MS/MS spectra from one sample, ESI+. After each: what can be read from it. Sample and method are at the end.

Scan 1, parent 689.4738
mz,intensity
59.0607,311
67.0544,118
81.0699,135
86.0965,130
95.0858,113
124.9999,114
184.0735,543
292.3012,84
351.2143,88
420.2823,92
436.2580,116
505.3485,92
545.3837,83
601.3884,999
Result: Low-mass fragments fit 95.0858 C7H11+, 86.0965 C5H12N+, 81.0699 C6H9+, 67.0544 C5H7+, 59.0607 C2H7N2+. Retention time: 3.8 min.

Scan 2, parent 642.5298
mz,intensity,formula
55.0546,429,C4H7+
57.0702,490,C4H9+
67.0544,763,C5H7+
71.0856,565,C5H11+
81.0699,702,C6H9+
83.0855,308,C6H11+
93.0700,305,C7H9+
95.0855,537,C7H11+
97.1012,357,C7H13+
109.1012,310,C8H13+
125.0962,327,C8H13O+
227.1278,999,C12H19O4+
313.2739,721,C19H37O3+
351.2530,671,C21H35O4+
Result: C37H72NO7+; most likely C37H68O7 as [M+NH4]+. No structure assigned. Confidence 0.80. Retention time: 3.6 min.

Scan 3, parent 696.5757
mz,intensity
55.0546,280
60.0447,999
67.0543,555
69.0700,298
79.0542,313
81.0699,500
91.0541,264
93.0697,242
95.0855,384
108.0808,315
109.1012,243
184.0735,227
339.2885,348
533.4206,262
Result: Formula candidates: C41H78NO7+ (score 0.59, explains 95%). Top candidate: [M+H]+ of C41H77NO7. Assuming C41H78NO7+: peaks explained: 339.2885 C21H39O3+, 109.1012 C8H13+, 108.0808 C7H10N+, 95.0855 C7H11+, 93.0697 C7H9+, 91.0541 C7H7+, 81.0699 C6H9+, 79.0542 C6H7+, 69.0700 C5H9+, 67.0543 C5H7+, 60.0447 C2H6NO+, 55.0546 C4H7+. Retention time: 3.7 min.

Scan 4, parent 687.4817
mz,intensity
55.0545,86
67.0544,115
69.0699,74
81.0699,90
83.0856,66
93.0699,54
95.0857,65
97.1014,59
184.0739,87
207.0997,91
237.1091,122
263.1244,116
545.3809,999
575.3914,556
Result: Formula candidates: C39H68NaO8+ (score 0.08, explains 93%). Low-mass fragments fit 97.1014 C7H13+, 95.0857 C7H11+, 93.0699 C7H9+, 83.0856 C6H11+, 81.0699 C6H9+, 69.0699 C5H9+, 67.0544 C5H7+, 55.0545 C4H7+. Retention time: 3.7 min.

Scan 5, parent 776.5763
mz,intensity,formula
60.0810,66,C3H10N+
86.0964,324,C5H12N+
124.9998,224,C2H6O4P+
184.0733,999,C5H15NO4P+
Result: C42H83NO9P+; most likely C42H82NO9P as [M+H]+. No structure assigned. Likely class: Glycerophospholipids. Confidence 0.85. Retention time: 3.7 min.

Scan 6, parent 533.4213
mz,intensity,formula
55.0546,333,C4H7+
67.0544,613,C5H7+
69.0700,382,C5H9+
79.0543,361,C6H7+
81.0699,752,C6H9+
83.0855,274,C6H11+
91.0543,192,C7H7+
93.0699,452,C7H9+
95.0855,419,C7H11+
107.0856,240,C8H11+
109.1012,156,C8H13+
121.1012,203,C9H13+
149.1326,185,C11H17+
533.4222,999,precursor
Result: Tentative composition C33H57O5+. Retention time: 3.7 min.

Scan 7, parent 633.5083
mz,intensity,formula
55.0546,535,C4H7+
67.0544,999,C5H7+
69.0700,529,C5H9+
71.0856,381,C5H11+
79.0543,447,C6H7+
81.0699,926,C6H9+
83.0855,366,C6H11+
93.0699,604,C7H9+
95.0855,669,C7H11+
107.0856,362,C8H11+
277.2161,441,C18H29O2+
339.2891,546,C21H39O3+
351.2528,413,C21H35O4+
615.4977,396,C39H67O5+ (H2O lost)
Result: Tentative composition C39H69O6+. Retention time: 3.6 min.

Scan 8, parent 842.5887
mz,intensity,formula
60.0810,62,C3H10N+
71.0730,41,
86.0964,333,C5H12N+
98.9841,43,H4O4P+
124.9998,232,C2H6O4P+
184.0733,999,C5H15NO4P+
Result: Tentatively the lipid PC 38:4;O2 (C46H84NO10P, [M+H]+). Confidence 0.69. Retention time: 3.7 min.

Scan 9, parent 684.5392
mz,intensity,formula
55.0546,642,C4H7+
67.0544,999,C5H7+
69.0700,545,C5H9+
79.0543,474,C6H7+
81.0699,729,C6H9+
83.0856,368,C6H11+
91.0542,374,C7H7+
93.0699,512,C7H9+
95.0856,686,C7H11+
97.1012,363,C7H13+
107.0856,276,C8H11+
227.1278,712,C12H19O4+
339.2892,798,C21H39O3+
351.2526,354,C21H35O4+
Result: Tentative composition C39H74NO8+. Retention time: 3.6 min.

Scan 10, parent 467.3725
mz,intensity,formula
55.0545,122,C4H7+
57.0702,358,C4H9+
67.0544,848,C5H7+
69.0699,70,C5H9+
71.0856,209,C5H11+
81.0700,274,C6H9+
83.0856,113,C6H11+
85.1011,87,C6H13+
91.0544,60,C7H7+
95.0855,241,C7H11+
109.1013,680,C8H13+
155.1069,112,C9H15O2+
173.1172,105,C9H17O3+
467.3730,999,precursor
Result: Tentative composition C28H51O5+. Confidence 0.81. Retention time: 3.8 min.

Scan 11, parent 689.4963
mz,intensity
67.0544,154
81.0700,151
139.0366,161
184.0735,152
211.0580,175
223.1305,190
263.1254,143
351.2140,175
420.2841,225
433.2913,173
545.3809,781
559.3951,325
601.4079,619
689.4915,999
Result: Formula candidates: C39H70NaO8+ (score 0.44, explains 92%). Low-mass fragments fit 81.0700 C6H9+, 67.0544 C5H7+. Retention time: 3.6 min.

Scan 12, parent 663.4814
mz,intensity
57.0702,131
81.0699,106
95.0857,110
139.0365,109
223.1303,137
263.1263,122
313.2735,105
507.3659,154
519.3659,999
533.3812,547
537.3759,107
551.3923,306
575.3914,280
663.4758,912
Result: Low-mass fragments fit 95.0857 C7H11+, 81.0699 C6H9+, 57.0702 C4H9+. Retention time: 3.6 min.

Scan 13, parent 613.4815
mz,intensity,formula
55.0546,300,C4H7+
67.0544,971,C5H7+
69.0700,328,C5H9+
79.0543,479,C6H7+
81.0335,256,C5H5O+
81.0699,838,C6H9+
91.0542,373,C7H7+
93.0699,519,C7H9+
95.0855,530,C7H11+
105.0699,270,C8H9+
107.0856,290,C8H11+
179.1430,390,C12H19O+
277.2163,999,C18H29O2+
613.4831,704,precursor
Result: Tentative composition C39H65O5+. Retention time: 3.8 min.

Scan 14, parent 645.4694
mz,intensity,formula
55.0547,23,C4H7+
57.0702,61,C4H9+
67.0544,34,C5H7+
69.0699,20,C5H9+
71.0856,36,C5H11+
81.0699,35,C6H9+
83.0856,20,C6H11+
85.1013,20,C6H13+
95.0856,34,C7H11+
114.0663,27,
313.2739,27,C19H37O3+
333.2038,238,C18H30NaO4+
389.2298,107,C21H34NaO5+
645.4697,999,precursor
Result: C37H66NaO7+; most likely C37H66O7 as [M+Na]+. No structure assigned. Confidence 0.72. Retention time: 3.8 min.

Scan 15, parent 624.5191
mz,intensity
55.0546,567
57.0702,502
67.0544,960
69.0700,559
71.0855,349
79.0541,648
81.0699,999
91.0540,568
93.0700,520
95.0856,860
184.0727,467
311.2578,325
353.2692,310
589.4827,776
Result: Formula candidates: C37H70NO6+ (score 0.89, explains 100%). Assuming C37H70NO6+: assigned ions: 589.4827 C37H65O5+, 353.2692 C21H37O4+, 311.2578 C19H35O3+, 95.0856 C7H11+, 93.0700 C7H9+, 91.0540 C7H7+, 81.0699 C6H9+, 79.0541 C6H7+, 71.0855 C5H11+, 69.0700 C5H9+, 67.0544 C5H7+, 57.0702 C4H9+, 55.0546 C4H7+. Precursor loses H2O + NH3 to 589.4827. Retention time: 3.8 min.

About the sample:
Organism: Mus musculus
Acquired on: Q Exactive
Study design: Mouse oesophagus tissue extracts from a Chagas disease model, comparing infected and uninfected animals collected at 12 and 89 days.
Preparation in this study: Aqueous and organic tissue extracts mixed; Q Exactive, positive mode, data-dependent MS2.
Sample metadata: method: Q Exactive, positive mode, ddMS2; extract: aqueous and organic extracts mixed; material: oesophagus tissue
Dataset: Mice GIMap Oesophagus Positive
